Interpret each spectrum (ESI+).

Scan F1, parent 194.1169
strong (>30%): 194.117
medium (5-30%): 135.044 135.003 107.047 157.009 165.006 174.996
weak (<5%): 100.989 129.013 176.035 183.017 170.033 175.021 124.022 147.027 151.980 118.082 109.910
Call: Tentative composition C11H16NO2+. Retention time: 0.4 min.

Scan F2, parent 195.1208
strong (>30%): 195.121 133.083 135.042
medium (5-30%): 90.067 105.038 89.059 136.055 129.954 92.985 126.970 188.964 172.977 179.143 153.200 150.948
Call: Tentative composition C11H16NO2+. What was isolated is the M+1 isotope of that ion. Retention time: 2.9 min.

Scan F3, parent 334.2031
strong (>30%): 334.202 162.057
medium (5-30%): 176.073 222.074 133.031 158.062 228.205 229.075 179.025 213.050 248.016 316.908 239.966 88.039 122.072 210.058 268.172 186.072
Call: Ion formula C16H32NO4S+; adduct and structure open. This scan alone may not settle the call. Retention time: 2.9 min.

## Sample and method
Species: Mus musculus
Mass spectrometer: Bruker impact HD (Q-TOF)
Preparation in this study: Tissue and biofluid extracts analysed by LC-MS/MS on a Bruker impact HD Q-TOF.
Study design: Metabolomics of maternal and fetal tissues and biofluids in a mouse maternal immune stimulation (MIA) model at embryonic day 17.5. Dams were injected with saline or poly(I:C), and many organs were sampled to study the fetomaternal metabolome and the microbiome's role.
Time: embryonic day 17.5
Dataset: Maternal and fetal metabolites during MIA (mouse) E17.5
Keywords: Microbiome, pregnancy, fetomaternal
